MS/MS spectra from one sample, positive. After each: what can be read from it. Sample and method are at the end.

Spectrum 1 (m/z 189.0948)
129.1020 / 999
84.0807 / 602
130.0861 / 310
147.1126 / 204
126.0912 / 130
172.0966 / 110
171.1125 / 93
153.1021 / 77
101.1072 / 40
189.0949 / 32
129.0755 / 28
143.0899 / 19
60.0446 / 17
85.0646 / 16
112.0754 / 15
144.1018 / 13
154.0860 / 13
Fragments with one fitting formula: 126.0912 C7H12NO+. RT 2.1 min.

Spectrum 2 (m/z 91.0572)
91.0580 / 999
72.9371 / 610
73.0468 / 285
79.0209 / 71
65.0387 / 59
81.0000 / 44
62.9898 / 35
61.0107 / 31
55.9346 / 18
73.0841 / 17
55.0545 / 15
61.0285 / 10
Losses from the precursor: H2O to 73.0468. RT 2.1 min.

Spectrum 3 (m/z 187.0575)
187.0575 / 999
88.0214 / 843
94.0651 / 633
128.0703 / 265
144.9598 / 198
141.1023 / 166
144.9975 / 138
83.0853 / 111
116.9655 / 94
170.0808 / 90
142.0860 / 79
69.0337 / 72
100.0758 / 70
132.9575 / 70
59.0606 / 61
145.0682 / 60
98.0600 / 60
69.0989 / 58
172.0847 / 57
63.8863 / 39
Ion formula C6H12NaO5+; adduct and structure open. Another ion of the same compound would help confirm this. RT 2.0 min.

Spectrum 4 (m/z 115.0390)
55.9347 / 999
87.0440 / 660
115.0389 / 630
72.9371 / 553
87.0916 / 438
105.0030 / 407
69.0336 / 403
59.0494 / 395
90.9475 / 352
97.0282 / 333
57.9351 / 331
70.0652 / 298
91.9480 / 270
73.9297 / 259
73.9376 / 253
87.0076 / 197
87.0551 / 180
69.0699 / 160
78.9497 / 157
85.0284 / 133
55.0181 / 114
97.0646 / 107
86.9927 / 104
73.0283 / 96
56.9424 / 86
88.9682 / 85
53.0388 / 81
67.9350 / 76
Losses from the precursor: H2O to 97.0282, CO to 87.0440, C2H4 to 87.0076, CH2O2 to 69.0336. Fragments with one fitting formula: 97.0282 C5H5O2+, 87.0440 C4H7O2+, 87.0076 C3H3O3+, 85.0284 C4H5O2+, 73.0283 C3H5O2+, 69.0336 C4H5O+, 59.0494 C3H7O+, 55.0181 C3H3O+, 53.0388 C4H5+. RT 2.1 min.

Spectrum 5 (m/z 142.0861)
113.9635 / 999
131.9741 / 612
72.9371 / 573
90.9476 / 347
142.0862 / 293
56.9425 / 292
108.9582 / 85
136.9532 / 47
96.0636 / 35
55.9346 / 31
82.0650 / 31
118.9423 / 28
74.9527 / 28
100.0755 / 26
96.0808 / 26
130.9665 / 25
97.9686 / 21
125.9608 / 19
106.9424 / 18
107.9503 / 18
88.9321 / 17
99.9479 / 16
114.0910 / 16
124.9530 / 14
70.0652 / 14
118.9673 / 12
Ion formula probably C7H12NO2+. Some main peaks are unassigned, so the spectrum may be mixed. RT 2.1 min.

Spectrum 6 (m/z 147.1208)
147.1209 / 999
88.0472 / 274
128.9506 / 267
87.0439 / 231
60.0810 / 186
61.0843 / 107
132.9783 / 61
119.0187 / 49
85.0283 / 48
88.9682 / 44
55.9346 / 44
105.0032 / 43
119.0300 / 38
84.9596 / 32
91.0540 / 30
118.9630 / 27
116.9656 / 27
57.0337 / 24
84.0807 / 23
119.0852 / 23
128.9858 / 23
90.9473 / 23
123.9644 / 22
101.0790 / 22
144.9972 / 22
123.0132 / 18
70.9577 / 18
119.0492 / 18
Ion formula C7H16NO2+; adduct and structure open. The selected precursor is its M+1 isotope peak. RT 2.0 min.

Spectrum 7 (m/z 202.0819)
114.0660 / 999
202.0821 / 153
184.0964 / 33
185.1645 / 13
Likely formula C7H11N3O4 ([M+H]+, ion C7H12N3O4+). RT 2.0 min.
Assigned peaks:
  202.0821 C7H12N3O4+ precursor
  114.0660 C4H8N3O+ (C3H4O3 lost)

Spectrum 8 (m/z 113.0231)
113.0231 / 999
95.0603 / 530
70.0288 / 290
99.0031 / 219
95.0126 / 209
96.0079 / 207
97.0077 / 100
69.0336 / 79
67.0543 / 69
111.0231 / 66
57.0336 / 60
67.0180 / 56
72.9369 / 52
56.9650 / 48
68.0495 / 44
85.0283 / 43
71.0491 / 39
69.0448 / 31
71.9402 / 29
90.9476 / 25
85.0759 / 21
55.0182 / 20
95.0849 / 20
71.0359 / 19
Likely formula C5H4O3 ([M+H]+, ion C5H5O3+). RT 2.0 min.

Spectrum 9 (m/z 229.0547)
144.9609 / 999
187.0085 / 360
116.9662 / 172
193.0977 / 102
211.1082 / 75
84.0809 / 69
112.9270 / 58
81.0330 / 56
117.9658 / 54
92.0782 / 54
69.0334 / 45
Losses from the precursor: C3H6 to 187.0085. RT 2.2 min.

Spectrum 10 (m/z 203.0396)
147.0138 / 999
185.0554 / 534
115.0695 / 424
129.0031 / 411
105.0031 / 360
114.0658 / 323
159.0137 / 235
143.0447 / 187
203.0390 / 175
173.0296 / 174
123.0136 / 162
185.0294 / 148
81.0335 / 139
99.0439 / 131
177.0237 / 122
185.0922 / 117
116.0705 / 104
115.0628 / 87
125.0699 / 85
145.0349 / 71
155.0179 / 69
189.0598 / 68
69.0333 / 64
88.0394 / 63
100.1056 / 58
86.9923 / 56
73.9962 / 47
Losses from the precursor: H2O to 185.0294, CH2O to 173.0296. RT 2.0 min.

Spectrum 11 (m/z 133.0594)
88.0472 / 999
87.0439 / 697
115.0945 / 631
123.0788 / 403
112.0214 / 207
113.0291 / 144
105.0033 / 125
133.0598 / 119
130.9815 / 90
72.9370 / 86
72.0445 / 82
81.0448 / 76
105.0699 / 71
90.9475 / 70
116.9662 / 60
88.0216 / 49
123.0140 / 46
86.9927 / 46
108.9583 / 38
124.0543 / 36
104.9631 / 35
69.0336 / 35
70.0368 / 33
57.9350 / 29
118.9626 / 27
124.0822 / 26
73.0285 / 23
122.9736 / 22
Fragments with one fitting formula: 87.0439 C4H7O2+, 81.0448 C4H5N2+, 72.0445 C3H6NO+. RT 2.0 min.

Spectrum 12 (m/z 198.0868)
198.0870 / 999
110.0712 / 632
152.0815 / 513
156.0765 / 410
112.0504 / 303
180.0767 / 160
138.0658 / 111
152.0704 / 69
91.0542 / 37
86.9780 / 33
[M+H]+ of C8H11N3O3; best candidate, uncertain: N-Acetylhistidine, CC(=O)NC(Cc1cnc[nH]1)C(=O)O. RT 2.2 min.
Structure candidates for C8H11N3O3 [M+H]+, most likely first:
  0.52 N-Acetylhistidine, CC(=O)NC(Cc1cnc[nH]1)C(=O)O
  0.48 not listed
Assigned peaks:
  198.0870 C8H12N3O3+ precursor
  180.0767 C8H10N3O2+ (H2O lost)
  156.0765 C6H10N3O2+ (C2H2O lost)
  152.0815 C7H10N3O+ (CH2O2 lost)
  138.0658 C6H8N3O+ (C2H4O2 lost)
  112.0504 C4H6N3O+ (C4H6O2 lost)
  110.0712 C5H8N3+ (C3H4O3 lost)
  91.0542 C7H7+

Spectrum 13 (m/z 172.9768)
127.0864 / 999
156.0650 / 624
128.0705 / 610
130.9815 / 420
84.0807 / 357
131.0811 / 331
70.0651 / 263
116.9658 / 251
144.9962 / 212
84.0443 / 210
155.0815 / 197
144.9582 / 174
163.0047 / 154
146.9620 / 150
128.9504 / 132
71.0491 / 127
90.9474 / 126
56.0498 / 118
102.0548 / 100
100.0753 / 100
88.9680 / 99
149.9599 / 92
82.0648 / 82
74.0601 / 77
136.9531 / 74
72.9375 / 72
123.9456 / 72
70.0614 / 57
No annotation. RT 2.0 min.

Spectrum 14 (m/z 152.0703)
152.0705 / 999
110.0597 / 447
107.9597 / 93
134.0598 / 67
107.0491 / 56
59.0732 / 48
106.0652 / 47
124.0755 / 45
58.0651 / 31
Likely Acetaminophen, CC(=O)Nc1ccc(O)cc1 (C8H9NO2, [M+H]+). RT 2.2 min.
Structure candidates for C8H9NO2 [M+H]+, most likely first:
  0.71 Acetaminophen, CC(=O)Nc1ccc(O)cc1
  0.29 not listed
Assigned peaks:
  152.0705 C8H10NO2+ precursor
  134.0598 C8H8NO+ (H2O lost)
  124.0755 C7H10NO+ (CO lost)
  110.0597 C6H8NO+ (C2H2O lost)
  107.0491 C7H7O+ (CH3NO lost)
  106.0652 C7H8N+ (CH2O2 lost)

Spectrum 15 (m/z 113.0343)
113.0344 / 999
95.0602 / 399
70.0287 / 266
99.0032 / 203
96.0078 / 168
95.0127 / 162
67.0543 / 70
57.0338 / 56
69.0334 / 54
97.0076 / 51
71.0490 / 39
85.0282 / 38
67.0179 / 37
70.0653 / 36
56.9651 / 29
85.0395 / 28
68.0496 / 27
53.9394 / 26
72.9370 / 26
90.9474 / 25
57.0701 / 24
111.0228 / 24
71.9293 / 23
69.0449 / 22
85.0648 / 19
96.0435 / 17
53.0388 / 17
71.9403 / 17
Likely formula C4H4N2O2 ([M+H]+, ion C4H5N2O2+). RT 2.1 min.

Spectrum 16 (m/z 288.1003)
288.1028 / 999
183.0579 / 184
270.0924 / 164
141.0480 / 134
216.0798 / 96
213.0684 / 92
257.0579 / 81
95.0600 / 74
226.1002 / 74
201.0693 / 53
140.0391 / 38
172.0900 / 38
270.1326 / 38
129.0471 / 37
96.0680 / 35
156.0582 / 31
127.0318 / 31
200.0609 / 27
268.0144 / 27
Losses from the precursor: CH5N to 257.0579, C2H5NO2 to 213.0684, C5H8O4 to 156.0582. Fragments with one fitting formula: 95.0600 C5H7N2+. RT 2.1 min.

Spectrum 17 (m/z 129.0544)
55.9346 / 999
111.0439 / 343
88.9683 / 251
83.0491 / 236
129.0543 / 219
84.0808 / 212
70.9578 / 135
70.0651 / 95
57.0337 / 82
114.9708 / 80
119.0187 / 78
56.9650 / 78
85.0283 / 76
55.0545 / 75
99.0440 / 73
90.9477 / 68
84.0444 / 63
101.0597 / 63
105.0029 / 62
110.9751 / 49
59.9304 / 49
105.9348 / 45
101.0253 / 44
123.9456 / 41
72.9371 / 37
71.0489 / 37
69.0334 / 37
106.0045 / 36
Losses from the precursor: H2O to 111.0439, CH2O2 to 83.0491. Fragments with one fitting formula: 111.0439 C6H7O2+, 101.0597 C5H9O2+, 99.0440 C5H7O2+, 85.0283 C4H5O2+, 84.0444 C4H6NO+, 83.0491 C5H7O+, 57.0337 C3H5O+, 55.0545 C4H7+. RT 2.1 min.

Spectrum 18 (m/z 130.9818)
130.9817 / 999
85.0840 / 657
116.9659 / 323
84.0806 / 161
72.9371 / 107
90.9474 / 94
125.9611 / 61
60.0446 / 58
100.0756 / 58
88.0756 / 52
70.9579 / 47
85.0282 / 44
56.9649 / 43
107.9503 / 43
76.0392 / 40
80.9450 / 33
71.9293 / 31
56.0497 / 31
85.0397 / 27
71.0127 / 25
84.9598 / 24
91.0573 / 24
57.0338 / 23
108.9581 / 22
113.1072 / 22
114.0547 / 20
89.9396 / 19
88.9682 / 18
Reads as inorganic or metal-containing ion. RT 2.1 min.

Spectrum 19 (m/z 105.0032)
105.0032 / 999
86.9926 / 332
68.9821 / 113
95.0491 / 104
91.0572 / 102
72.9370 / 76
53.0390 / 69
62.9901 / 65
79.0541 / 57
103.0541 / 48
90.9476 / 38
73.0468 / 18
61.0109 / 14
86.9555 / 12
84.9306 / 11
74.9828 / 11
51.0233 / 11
Losses from the precursor: H2O to 86.9926, 2 H2O to 68.9821. RT 2.0 min.

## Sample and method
Source: Homo sapiens
Sample: method: LC-MS/MS positive, data-dependent MS2 setting IE2; treatment: omnivore diet; extract: lyophilized; material: stool
Title: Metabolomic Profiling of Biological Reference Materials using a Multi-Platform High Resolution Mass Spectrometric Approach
